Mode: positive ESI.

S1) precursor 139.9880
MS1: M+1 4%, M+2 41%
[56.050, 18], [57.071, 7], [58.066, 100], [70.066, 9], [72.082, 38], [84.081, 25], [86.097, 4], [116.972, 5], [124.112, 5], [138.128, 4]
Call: No annotation. RT 4.3 min. Collision energy 30.

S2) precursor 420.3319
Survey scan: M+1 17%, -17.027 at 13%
[52.946, 18], [92.076, 26], [171.138, 100] <C10H19O2+>, [229.817, 18]
Call: [M+NH4]+ of C22H42O6; a weak lead is Triethylene glycol bis(2-ethylhexanoate), CCCCC(CC)C(=O)OCCOCCOCCOC(=O)C(CC)CCCC or something close to it. (p = 0.68). RT 5.1 min. Collision energy 30.
Possible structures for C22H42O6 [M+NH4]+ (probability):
  Triethylene glycol bis(2-ethylhexanoate), CCCCC(CC)C(=O)OCCOCCOCCOC(=O)C(CC)CCCC 29%
  something else 71%

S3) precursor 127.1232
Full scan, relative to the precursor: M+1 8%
[56.050, 18] <C3H6N+ (loss of C4H9N)>, [58.066, 85] <C3H8N+ (loss of C4H7N)>, [59.069, 3], [70.066, 22] <C4H8N+ (loss of C3H7N)>, [72.082, 4] <C4H10N+ (loss of C3H5N)>, [88.113, 19] <C5H14N+ (loss of C2HN)>, [99.081, 3], [110.097, 3], [125.107, 5], [127.123, 100] <C7H15N2+ (precursor)>
Call: Ion C7H15N2+, likely [M+H]+ of C7H14N2; structure open. (p = 0.71). RT 5.2 min. Collision energy 30.

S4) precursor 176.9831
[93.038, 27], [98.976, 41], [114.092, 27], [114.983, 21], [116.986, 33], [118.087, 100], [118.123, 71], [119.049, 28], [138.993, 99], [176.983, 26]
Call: Unassigned. The spectrum may be mixed. RT 4.3 min. Collision energy 30.

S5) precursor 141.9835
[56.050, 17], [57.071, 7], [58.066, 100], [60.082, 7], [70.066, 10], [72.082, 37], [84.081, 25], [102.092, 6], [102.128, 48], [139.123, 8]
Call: No annotation. The spectrum may be mixed. RT 4.9 min. Collision energy 30.

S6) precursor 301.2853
[79.082, 13], [102.092, 17] <C5H12NO+>, [104.993, 18], [124.967, 16], [136.940, 27], [165.128, 17] <C11H17O+>, [237.828, 16], [240.232, 100] <C15H30NO+ (loss of C2H7NO)>, [241.237, 19]
Call: [M+H]+ of C17H36N2O2; probably lauramidopropyl dimethylamine oxide, CCCCCCCCCCCC(=O)NCCC[N+](C)(C)[O-] or a near isomer. Likely class: Fatty Acyls. This scan alone may not settle the call. (p = 0.71) The spectrum may be mixed. RT 4.4 min. Collision energy 30.
Possible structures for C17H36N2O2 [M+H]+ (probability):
  lauramidopropyl dimethylamine oxide, CCCCCCCCCCCC(=O)NCCC[N+](C)(C)[O-] 71%
  something else 29%

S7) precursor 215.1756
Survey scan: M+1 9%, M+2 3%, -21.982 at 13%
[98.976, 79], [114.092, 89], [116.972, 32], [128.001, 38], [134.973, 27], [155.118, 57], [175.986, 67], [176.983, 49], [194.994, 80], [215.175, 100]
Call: Tentative composition C11H23N2O2+. This spectrum alone may not be enough to confirm it. Much of the strong signal is not assigned to this ion. RT 5.8 min. Collision energy 30.

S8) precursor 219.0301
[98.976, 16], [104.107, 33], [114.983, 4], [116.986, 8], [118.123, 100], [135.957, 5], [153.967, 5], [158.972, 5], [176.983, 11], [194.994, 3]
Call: Unassigned. The spectrum may be mixed. RT 5.0 min. Collision energy 30.

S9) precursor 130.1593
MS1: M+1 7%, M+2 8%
[58.066, 30] <C3H8N+ (loss of C5H12)>, [72.082, 64] <C4H10N+ (loss of C4H10)>, [86.097, 98] <C5H12N+ (loss of C3H8)>, [88.113, 14] <C5H14N+ (loss of C3H6)>, [90.092, 100], [100.112, 11] <C6H14N+ (loss of C2H6)>, [114.128, 8] <C7H16N+ (loss of CH4)>, [115.136, 11], [127.123, 19], [130.159, 7] <C8H20N+ (precursor)>
Call: Composition C8H20N+; not identified further. Likely class: Organonitrogen compounds. (p = 0.95). RT 4.9 min. Collision energy 30.
Possible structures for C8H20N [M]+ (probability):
  diethyl-methyl-propylazanium, CCC[N+](C)(CC)CC 6%
  Tetraethylammonium, CC[N+](CC)(CC)CC 4%
  something else 90%

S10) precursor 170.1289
[70.066, 23] <C4H8N+>, [71.086, 100] <C5H11+ (loss of C3H5N3O)>, [72.082, 83] <C4H10N+ (loss of C4H6N2O)>, [83.086, 31] <C6H11+ (loss of C2H5N3O)>, [84.081, 24] <C5H10N+ (loss of C3H6N2O)>, [86.097, 90] <C5H12N+ (loss of C3H4N2O)>, [100.113, 88] <C6H14N+ (loss of C2H2N2O)>, [111.092, 79] <C6H11N2+ (loss of C2H5NO)>, [123.117, 67], [141.127, 90]
Call: Tentative composition C8H16N3O+. (p = 0.59) The spectrum may be mixed. RT 4.9 min. Collision energy 30.

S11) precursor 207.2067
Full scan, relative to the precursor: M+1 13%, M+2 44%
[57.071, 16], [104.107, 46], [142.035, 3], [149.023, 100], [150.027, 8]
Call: Tentative composition C10H27N2O2+. This spectrum alone may not be enough to confirm it. Much of the strong signal is not assigned to this ion. RT 4.9 min. Collision energy 30.

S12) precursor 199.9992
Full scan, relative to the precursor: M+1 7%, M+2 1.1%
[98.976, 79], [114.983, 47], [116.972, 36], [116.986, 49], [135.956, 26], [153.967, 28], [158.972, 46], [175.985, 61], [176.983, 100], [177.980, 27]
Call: Reads as inorganic or metal-containing ion. (p = 0.80). RT 3.7 min. Collision energy 30.

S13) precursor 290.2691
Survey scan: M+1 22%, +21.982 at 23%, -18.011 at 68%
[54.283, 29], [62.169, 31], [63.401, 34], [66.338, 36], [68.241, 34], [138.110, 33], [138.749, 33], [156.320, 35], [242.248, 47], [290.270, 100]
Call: Tentative composition C16H36NO3+. This scan alone may not settle the call. Much of the strong signal is not assigned to this ion. RT 4.3 min. Collision energy 30.

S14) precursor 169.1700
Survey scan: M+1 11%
[71.086, 19] <C5H11+ (loss of C5H10N2)>, [72.082, 17] <C4H10N+ (loss of C6H11N)>, [83.086, 8] <C6H11+ (loss of C4H10N2)>, [86.097, 22] <C5H12N+ (loss of C5H9N)>, [89.072, 6], [100.113, 18] <C6H14N+ (loss of C4H7N)>, [111.092, 20] <C6H11N2+ (loss of C4H10)>, [123.117, 18] <C9H15+ (loss of CH6N2)>, [141.127, 22], [169.170, 100] <C10H21N2+ (precursor)>
Call: Tentative composition C10H21N2+. (p = 0.56). RT 3.7 min. Collision energy 30.

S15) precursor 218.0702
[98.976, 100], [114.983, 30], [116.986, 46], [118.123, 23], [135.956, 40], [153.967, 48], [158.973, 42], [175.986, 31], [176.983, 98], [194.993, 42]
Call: Unknown. The spectrum may be mixed. RT 3.7 min. Collision energy 30.

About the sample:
Sample origin: Homo sapiens
Acquired on: Thermo Q Exactive Orbitrap
Run details: material: cultured cells; strain: mobilized peripheral blood CD34+ cells; chromatography: Reversed phase; ACQUITY UPLC HSS T3 (150 x 2.1mm,1.8um); group: mPB-CD34+
Title: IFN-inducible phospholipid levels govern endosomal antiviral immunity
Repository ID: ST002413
